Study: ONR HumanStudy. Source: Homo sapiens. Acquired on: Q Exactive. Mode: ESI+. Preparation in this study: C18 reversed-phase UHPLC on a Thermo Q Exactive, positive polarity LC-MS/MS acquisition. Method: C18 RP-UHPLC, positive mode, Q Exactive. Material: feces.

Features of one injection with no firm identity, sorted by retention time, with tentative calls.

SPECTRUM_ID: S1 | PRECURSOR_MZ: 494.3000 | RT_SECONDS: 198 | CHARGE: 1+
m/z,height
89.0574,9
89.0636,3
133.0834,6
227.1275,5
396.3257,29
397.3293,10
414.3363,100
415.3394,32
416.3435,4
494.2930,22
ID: Losses from the precursor: HPO3 to 414.3363, H3PO4 to 396.3257.

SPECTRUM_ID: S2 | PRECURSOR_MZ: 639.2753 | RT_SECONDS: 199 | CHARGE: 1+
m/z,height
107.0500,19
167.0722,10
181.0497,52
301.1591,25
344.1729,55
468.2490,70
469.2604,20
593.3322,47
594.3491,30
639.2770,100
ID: Ion formula probably C33H44NaO11+. Another ion of the same compound would help confirm this. Confidence 0.77.
Peak assignments: 107.0500 C7H7O+ | 181.0497 C9H9O4+ | 301.1591 C22H21O+ | 639.2770 precursor

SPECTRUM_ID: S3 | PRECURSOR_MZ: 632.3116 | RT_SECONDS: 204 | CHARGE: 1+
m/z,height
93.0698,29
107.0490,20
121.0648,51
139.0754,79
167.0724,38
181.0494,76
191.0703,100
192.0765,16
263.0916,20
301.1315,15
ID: Small ions: 93.0698 C7H9+.

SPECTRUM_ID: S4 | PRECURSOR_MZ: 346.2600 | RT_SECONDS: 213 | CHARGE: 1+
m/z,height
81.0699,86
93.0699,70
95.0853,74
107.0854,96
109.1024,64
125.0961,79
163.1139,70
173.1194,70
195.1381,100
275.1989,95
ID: Composition C18H36NO5+; not identified further. Class: Fatty Acyls. Confidence 1.00.
Peak assignments: 81.0699 C6H9+ | 93.0699 C7H9+ | 95.0853 C7H11+ | 107.0854 C8H11+ | 109.1024 C8H13+ | 275.1989 C18H27O2+ loss of H9NO3

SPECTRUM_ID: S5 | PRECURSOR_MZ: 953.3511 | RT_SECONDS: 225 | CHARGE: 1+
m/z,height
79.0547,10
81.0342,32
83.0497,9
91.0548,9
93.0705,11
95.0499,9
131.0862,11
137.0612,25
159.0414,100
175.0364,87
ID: Small ions: 131.0862 C10H11+, 93.0705 C7H9+, 91.0548 C7H7+, 79.0547 C6H7+.

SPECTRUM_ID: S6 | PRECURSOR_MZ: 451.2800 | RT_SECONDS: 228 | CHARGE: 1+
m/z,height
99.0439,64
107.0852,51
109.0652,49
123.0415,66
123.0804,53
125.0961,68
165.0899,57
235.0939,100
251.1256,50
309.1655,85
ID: No confident match or formula.

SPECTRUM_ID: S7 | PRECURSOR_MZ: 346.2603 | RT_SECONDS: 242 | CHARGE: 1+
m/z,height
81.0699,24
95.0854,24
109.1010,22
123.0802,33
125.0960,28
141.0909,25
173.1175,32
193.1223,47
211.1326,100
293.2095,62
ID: Likely formula C18H32O5 ([M+NH4]+, ion C18H36NO5+). Confidence 0.92.
Peak assignments: 81.0699 C6H9+ | 95.0854 C7H11+ | 109.1010 C8H13+ | 141.0909 C8H13O2+ | 173.1175 C9H17O3+ | 293.2095 C18H29O3+ loss of 2 H2O + NH3

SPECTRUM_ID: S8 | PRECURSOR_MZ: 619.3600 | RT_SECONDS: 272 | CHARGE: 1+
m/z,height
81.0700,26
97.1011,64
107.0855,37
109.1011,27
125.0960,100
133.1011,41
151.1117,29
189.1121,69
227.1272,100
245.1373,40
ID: Small ions: 133.1011 C10H13+, 109.1011 C8H13+, 107.0855 C8H11+, 97.1011 C7H13+, 81.0700 C6H9+.

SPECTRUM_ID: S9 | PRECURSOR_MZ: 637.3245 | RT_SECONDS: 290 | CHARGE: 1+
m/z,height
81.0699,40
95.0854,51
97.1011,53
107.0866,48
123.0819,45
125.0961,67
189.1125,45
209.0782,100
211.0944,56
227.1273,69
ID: Small ions: 107.0866 C8H11+, 97.1011 C7H13+, 95.0854 C7H11+, 81.0699 C6H9+.

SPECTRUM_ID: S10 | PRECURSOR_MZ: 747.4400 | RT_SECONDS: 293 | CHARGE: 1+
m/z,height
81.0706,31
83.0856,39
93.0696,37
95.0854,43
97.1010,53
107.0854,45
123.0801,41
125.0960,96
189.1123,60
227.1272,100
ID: Small ions: 107.0854 C8H11+, 97.1010 C7H13+, 95.0854 C7H11+, 83.0856 C6H11+, 81.0706 C6H9+.

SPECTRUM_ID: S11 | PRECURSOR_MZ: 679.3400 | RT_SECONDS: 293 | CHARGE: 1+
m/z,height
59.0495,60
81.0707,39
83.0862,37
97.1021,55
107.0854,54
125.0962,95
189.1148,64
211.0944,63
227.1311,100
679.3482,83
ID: Small ions: 107.0854 C8H11+, 97.1021 C7H13+, 83.0862 C6H11+, 81.0707 C6H9+, 59.0495 C3H7O+.

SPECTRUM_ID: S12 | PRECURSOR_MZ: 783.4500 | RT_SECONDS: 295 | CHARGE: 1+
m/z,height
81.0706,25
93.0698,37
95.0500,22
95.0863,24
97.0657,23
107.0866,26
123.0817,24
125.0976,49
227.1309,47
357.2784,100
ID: Small ions: 107.0866 C8H11+, 97.0657 C6H9O+, 95.0863 C7H11+, 95.0500 C6H7O+, 93.0698 C7H9+, 81.0706 C6H9+.

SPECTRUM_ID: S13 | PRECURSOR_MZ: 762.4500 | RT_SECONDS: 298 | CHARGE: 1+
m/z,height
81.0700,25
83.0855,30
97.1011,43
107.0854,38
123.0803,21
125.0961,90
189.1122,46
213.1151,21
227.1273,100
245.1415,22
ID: Small ions: 107.0854 C8H11+, 97.1011 C7H13+, 83.0855 C6H11+, 81.0700 C6H9+.

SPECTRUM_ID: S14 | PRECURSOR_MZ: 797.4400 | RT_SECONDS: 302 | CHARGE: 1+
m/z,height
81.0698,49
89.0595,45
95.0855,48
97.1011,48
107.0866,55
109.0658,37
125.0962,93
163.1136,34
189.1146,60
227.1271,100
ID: Small ions: 109.0658 C7H9O+, 107.0866 C8H11+, 97.1011 C7H13+, 95.0855 C7H11+, 89.0595 C4H9O2+, 81.0698 C6H9+. Commonly read as 89.0595 (polyethylene glycol unit), though other structures fit.

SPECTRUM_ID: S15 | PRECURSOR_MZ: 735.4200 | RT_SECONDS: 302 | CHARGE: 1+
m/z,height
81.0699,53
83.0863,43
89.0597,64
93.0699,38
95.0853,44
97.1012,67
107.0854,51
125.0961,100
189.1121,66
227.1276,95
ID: Small ions: 107.0854 C8H11+, 97.1012 C7H13+, 95.0853 C7H11+, 93.0699 C7H9+, 89.0597 C4H9O2+, 83.0863 C6H11+, 81.0699 C6H9+. Commonly read as 89.0597 (polyethylene glycol unit), though other structures fit.

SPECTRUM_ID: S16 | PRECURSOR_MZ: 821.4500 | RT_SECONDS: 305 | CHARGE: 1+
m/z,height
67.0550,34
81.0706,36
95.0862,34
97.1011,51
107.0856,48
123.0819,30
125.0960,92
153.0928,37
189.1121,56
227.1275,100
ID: Small ions: 107.0856 C8H11+, 97.1011 C7H13+, 95.0862 C7H11+, 81.0706 C6H9+, 67.0550 C5H7+.

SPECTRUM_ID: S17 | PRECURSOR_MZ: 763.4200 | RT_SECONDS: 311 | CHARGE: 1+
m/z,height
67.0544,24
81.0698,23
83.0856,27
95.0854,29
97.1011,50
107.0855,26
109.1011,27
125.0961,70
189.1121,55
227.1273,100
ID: Small ions: 109.1011 C8H13+, 107.0855 C8H11+, 97.1011 C7H13+, 95.0854 C7H11+, 83.0856 C6H11+, 81.0698 C6H9+, 67.0544 C5H7+.

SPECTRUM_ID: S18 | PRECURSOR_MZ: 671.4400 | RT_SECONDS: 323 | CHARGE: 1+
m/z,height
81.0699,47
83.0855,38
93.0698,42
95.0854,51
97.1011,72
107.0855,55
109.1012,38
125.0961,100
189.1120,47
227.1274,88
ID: Small ions: 109.1012 C8H13+, 107.0855 C8H11+, 97.1011 C7H13+, 95.0854 C7H11+, 93.0698 C7H9+, 83.0855 C6H11+, 81.0699 C6H9+.

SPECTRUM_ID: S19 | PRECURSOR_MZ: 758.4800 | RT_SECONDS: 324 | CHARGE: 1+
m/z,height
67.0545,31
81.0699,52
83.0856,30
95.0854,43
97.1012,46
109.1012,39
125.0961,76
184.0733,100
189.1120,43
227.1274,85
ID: Small ions: 109.1012 C8H13+, 97.1012 C7H13+, 95.0854 C7H11+, 83.0856 C6H11+, 81.0699 C6H9+, 67.0545 C5H7+.

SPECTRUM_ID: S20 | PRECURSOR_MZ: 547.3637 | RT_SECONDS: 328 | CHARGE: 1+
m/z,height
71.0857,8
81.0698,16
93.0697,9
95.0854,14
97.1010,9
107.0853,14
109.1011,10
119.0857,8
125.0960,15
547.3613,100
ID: Likely formula C30H52O7 ([M+Na]+, ion C30H52NaO7+). This scan alone may not settle the call. Confidence 0.73.
Peak assignments: 71.0857 C5H11+ | 81.0698 C6H9+ | 93.0697 C7H9+ | 95.0854 C7H11+ | 97.1010 C7H13+ | 107.0853 C8H11+ | 109.1011 C8H13+ | 119.0857 C9H11+ | 547.3613 precursor

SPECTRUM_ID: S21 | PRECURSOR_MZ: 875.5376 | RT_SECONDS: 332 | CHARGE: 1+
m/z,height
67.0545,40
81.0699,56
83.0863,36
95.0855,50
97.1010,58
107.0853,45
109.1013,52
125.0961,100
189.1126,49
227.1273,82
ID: Small ions: 109.1013 C8H13+, 107.0853 C8H11+, 97.1010 C7H13+, 95.0855 C7H11+, 83.0863 C6H11+, 81.0699 C6H9+, 67.0545 C5H7+.

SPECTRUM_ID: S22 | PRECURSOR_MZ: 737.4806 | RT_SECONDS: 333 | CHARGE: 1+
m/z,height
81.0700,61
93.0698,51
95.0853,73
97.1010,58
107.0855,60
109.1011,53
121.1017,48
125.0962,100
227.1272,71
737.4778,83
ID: Small ions: 121.1017 C9H13+, 109.1011 C8H13+, 107.0855 C8H11+, 97.1010 C7H13+, 95.0853 C7H11+, 93.0698 C7H9+, 81.0700 C6H9+. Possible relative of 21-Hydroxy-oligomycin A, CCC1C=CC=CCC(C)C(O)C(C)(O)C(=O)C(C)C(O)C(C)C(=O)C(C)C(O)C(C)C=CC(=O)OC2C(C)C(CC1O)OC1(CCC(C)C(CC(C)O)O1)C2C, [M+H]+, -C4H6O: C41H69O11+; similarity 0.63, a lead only.

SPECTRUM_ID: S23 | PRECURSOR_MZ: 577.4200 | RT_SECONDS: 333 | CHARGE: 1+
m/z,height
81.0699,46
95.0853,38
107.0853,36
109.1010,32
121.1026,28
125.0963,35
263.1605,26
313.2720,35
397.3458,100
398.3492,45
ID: Small ions: 109.1010 C8H13+, 107.0853 C8H11+, 95.0853 C7H11+, 81.0699 C6H9+.

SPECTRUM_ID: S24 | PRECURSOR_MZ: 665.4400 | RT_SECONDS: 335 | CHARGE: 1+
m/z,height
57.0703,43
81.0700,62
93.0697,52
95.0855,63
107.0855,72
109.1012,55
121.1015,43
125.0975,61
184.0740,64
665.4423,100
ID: Small ions: 121.1015 C9H13+, 109.1012 C8H13+, 107.0855 C8H11+, 95.0855 C7H11+, 93.0697 C7H9+, 81.0700 C6H9+, 57.0703 C4H9+.

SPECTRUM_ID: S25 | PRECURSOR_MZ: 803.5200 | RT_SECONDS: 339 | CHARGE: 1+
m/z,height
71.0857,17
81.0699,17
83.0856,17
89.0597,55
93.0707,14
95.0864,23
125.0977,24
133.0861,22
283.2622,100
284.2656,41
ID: Ion formula probably C44H77NaO9P+. Another ion of the same compound would help confirm this. Confidence 0.70.
Peak assignments: 71.0857 C5H11+ | 81.0699 C6H9+ | 83.0856 C6H11+ | 93.0707 C7H9+ | 95.0864 C7H11+ | 283.2622 C18H35O2+

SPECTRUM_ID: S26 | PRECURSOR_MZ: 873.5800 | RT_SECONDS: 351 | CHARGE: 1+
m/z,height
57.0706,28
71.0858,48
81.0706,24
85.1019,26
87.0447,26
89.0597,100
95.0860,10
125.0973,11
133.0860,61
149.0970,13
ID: Small ions: 149.0970 C10H13O+, 95.0860 C7H11+, 89.0597 C4H9O2+, 87.0447 C4H7O2+, 85.1019 C6H13+, 81.0706 C6H9+, 71.0858 C5H11+, 57.0706 C4H9+. Commonly read as 89.0597 (polyethylene glycol unit), though other structures fit.

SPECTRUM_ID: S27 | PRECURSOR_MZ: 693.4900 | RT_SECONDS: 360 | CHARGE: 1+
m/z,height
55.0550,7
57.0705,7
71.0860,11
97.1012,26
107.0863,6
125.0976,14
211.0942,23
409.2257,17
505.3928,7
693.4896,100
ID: Ion formula probably C38H70NaO9+.
Peak assignments: 55.0550 C4H7+ | 57.0705 C4H9+ | 71.0860 C5H11+ | 97.1012 C7H13+ | 107.0863 C8H11+ | 211.0942 C9H16NaO4+ | 505.3928 C31H53O5+ | 693.4896 precursor

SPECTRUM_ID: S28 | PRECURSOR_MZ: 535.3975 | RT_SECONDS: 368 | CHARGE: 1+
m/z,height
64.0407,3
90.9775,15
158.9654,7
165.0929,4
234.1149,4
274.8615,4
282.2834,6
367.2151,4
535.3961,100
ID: Ion formula probably C30H56NaO6+. Another ion of the same compound would help confirm this.

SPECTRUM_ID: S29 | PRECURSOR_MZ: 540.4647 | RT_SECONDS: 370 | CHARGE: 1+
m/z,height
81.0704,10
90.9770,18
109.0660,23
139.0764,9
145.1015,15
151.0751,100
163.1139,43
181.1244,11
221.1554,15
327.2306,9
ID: Small ions: 145.1015 C11H13+, 109.0660 C7H9O+, 81.0704 C6H9+.

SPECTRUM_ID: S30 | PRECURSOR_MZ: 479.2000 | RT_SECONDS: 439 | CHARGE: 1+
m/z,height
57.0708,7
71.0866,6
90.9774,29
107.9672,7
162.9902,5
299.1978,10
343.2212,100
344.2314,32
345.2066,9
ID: Small ions: 71.0866 C5H11+, 57.0708 C4H9+.

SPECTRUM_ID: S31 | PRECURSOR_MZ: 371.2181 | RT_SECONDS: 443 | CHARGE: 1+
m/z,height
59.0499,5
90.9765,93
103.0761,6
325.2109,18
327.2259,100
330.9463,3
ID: Losses from the precursor: CH2O2 to 325.2109. Small ions: 59.0499 C3H7O+.

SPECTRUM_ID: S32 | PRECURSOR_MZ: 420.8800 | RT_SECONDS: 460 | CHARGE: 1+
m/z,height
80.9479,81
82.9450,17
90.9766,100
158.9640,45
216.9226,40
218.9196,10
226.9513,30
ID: Likely inorganic or metal-containing ion. Confidence 0.80.
